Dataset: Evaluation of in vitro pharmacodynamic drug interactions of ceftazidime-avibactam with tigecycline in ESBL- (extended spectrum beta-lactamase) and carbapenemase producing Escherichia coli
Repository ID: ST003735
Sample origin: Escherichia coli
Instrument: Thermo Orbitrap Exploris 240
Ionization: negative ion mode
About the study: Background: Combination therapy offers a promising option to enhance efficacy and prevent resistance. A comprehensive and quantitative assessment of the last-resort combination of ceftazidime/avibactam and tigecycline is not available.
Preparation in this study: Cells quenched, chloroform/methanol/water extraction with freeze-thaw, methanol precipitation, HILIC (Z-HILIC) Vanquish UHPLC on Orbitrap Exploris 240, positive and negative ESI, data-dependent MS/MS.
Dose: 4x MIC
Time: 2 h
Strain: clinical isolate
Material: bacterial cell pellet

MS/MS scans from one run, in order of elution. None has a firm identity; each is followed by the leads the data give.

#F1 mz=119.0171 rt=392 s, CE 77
119.017 100 C4H7O2S- (precursor)
76.970 62 CHO2S- (C3H6 lost)
60.975 17 CHOS- (C3H6O lost)
111.851 10
47.006 9
Annotation: Likely formula C4H8O2S ([M-H]-, ion C4H7O2S-). The spectrum may be mixed.
Candidates for C4H8O2S [M-H]-, with the chance of each: Allyl methyl sulfone, C=CCS(C)(=O)=O 0.14; not listed 0.86

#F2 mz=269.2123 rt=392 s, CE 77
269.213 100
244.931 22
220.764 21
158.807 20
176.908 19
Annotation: Tentative composition C16H29O3-. A better scan would help confirm this.

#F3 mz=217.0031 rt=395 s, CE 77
59.014 100 C2H3O2- (C2H6O6S lost)
174.993 27
217.006 5
128.116 2
Annotation: Likely formula C3H8O6S ([M+HCOO]-, ion C4H9O8S-). This ion alone may not settle the call.

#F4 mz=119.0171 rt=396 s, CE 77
119.017 100 C4H7O2S- (precursor)
76.970 53 CHO2S- (C3H6 lost)
60.975 14 CHOS- (C3H6O lost)
59.967 10
50.060 8
Annotation: Tentative composition C4H7O2S-. Likely class: Sulfonyls.

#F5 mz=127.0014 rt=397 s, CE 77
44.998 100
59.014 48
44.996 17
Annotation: Likely salt cluster ion: C3H4O4Na-.

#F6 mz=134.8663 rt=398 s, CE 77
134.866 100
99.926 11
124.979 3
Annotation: Reads as inorganic or metal-containing ion. A better scan would help confirm this. The spectrum may be mixed.

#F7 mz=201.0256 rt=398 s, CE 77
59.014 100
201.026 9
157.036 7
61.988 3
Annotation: Tentative formulas, best first: C5H13O4S2- 0.08.

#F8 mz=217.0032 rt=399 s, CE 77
59.014 100 C2H3O2- (C2H6O6S lost)
174.993 33
217.003 6 C4H9O8S- (precursor)
80.917 3
Annotation: Likely formula C3H8O6S ([M+HCOO]-, ion C4H9O8S-). This ion alone may not settle the call.

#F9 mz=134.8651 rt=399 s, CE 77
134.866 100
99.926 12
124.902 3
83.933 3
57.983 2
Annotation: Reads as inorganic or metal-containing ion. The spectrum may be mixed.

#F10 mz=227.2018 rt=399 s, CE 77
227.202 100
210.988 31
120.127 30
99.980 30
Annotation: Composition C14H27O2-; not identified further.

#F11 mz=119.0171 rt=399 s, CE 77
119.017 100 C4H7O2S- (precursor)
76.970 71 CHO2S- (C3H6 lost)
42.041 10
Annotation: Composition C4H7O2S-; not identified further. A better scan would help confirm this.

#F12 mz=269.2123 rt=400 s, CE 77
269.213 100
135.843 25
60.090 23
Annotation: Tentative composition C16H29O3-. A better scan would help confirm this.

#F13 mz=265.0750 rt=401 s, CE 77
59.014 100 C2H3O2-
142.119 30
92.907 23
158.129 22
Annotation: Likely formula C10H18O6S ([M-H]-, ion C10H17O6S-). A better scan would help confirm this.

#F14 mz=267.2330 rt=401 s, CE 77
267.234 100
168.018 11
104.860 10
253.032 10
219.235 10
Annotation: Tentative composition C17H31O2-.

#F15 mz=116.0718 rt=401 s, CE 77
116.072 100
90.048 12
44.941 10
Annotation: Tentative composition C5H10NO2-. A better scan would help confirm this.

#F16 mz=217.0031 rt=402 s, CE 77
59.014 100 C2H3O2- (C2H6O6S lost)
174.993 28 C2H7O7S- (C2H2O lost)
217.003 6 C4H9O8S- (precursor)
101.883 3
90.020 3
Annotation: Tentative composition C4H9O8S-. This ion alone may not settle the call.

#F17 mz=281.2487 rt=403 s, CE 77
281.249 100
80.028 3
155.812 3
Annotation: Composition C18H33O2-; not identified further. A better scan would help confirm this.

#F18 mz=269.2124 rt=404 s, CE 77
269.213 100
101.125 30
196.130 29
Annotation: Tentative composition C16H29O3-. A better scan would help confirm this.

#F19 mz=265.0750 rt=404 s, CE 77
59.014 100 C2H3O2-
64.949 16
98.972 15
56.892 14
Annotation: Tentative composition C10H17O6S-.

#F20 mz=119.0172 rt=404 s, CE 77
119.017 100 C4H7O2S- (precursor)
76.970 70 CHO2S- (C3H6 lost)
60.975 16 CHOS- (C3H6O lost)
59.967 11
65.954 8
87.065 8
Annotation: Tentative composition C4H7O2S-. Likely class: Sulfonyls.

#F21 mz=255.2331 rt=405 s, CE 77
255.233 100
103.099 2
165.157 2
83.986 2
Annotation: Composition C16H31O2-; not identified further.

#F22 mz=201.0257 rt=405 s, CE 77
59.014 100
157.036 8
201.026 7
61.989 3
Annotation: Tentative formulas, best first: C5H13O4S2- 0.13.
